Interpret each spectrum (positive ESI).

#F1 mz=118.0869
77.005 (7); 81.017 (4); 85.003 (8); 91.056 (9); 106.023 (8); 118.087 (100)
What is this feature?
Ion formula probably C5H12NO2+. RT 1.2 min.

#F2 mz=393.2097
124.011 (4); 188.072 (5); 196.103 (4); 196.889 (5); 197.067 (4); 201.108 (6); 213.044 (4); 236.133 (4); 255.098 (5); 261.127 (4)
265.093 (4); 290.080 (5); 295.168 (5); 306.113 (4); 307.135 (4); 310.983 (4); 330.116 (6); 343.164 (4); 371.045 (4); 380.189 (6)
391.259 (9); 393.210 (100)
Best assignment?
Composition C16H34NaO9+; not identified further. This ion alone may not settle the call. RT 2.4 min.

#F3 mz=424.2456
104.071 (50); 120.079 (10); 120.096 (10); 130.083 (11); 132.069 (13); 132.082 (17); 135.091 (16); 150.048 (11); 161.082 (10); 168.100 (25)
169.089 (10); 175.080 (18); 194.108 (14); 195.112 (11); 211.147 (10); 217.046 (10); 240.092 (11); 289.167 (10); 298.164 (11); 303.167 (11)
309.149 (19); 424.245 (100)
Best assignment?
Fragments with one fitting formula: 135.091 C8H11N2+, 104.071 C4H10NO2+. RT 2.6 min.

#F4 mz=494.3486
81.069 (3); 104.070 (100) (C4H10NO2+); 105.074 (4); 131.001 (3); 232.198 (3); 315.158 (4); 376.215 (4); 405.737 (4); 422.051 (3); 430.338 (7)
431.345 (3); 434.206 (3); 455.203 (3); 476.309 (3); 480.242 (3); 488.557 (3); 490.249 (3); 490.309 (4); 491.350 (6); 492.292 (3)
492.335 (22); 494.349 (58) (precursor)
What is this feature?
Likely formula C28H47NO6 ([M+H]+, ion C28H48NO6+). Class: Steroids and steroid derivatives. Confidence 0.79. RT 3.0 min.

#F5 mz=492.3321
104.070 (100) (C4H10NO2+); 105.072 (4); 161.132 (4) (C12H17+); 173.131 (3); 273.223 (7); 412.324 (2); 430.332 (13) (C27H44NO3+ (CH2O3 lost)); 431.339 (3); 443.313 (2); 490.347 (20)
492.337 (23) (precursor)
Best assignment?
Ion formula probably C28H46NO6+. A better scan would help confirm this. Confidence 0.78. RT 3.2 min.

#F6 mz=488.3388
83.069 (10); 107.087 (9); 118.992 (9); 125.065 (9); 129.071 (9) (C10H9+); 137.095 (9) (C9H13O+); 155.087 (9); 159.112 (27); 161.133 (26) (C12H17+); 167.111 (9)
172.041 (14); 198.109 (9); 218.076 (9); 253.195 (16) (C19H25+); 271.209 (21); 382.284 (19) (C26H38O2+•); 410.307 (22) (C27H40NO2+ (C2H6O3 lost)); 428.314 (93) (C27H42NO3+ (C2H4O2 lost)); 429.331 (10); 430.322 (11)
470.341 (15); 488.336 (100) (precursor)
What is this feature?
Ion formula probably C29H46NO5+. Class: Steroids and steroid derivatives. Confidence 0.79. RT 3.6 min.

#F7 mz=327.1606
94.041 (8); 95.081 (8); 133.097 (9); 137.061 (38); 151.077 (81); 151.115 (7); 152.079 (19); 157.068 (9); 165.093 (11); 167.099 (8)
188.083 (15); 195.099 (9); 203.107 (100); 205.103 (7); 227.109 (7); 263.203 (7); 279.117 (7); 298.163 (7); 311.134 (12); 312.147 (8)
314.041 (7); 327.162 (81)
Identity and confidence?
Fragments with one fitting formula: 137.061 C8H9O2+. RT 3.6 min.

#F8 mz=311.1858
79.049 (11); 121.100 (10) (C9H13+ (C8H14O5 lost)); 135.083 (10); 142.937 (53); 145.102 (15); 163.112 (9) (C11H15O+ (C6H12O4 lost)); 167.106 (8) (C10H15O2+ (C7H12O3 lost)); 177.097 (11); 192.113 (10); 209.118 (70) (C12H17O3+ (C5H10O2 lost))
210.121 (18); 237.111 (100) (C13H17O4+ (C4H10O lost)); 238.119 (14) (C13H18O4+•); 239.130 (10); 255.121 (51) (C13H19O5+ (C4H8 lost)); 256.155 (9); 263.206 (15); 277.214 (22); 293.153 (15); 294.189 (13)
296.116 (9); 311.190 (39)
Annotation?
Ion formula probably C17H27O5+. The call may need more than this one scan. Confidence 0.57. RT 3.7 min.
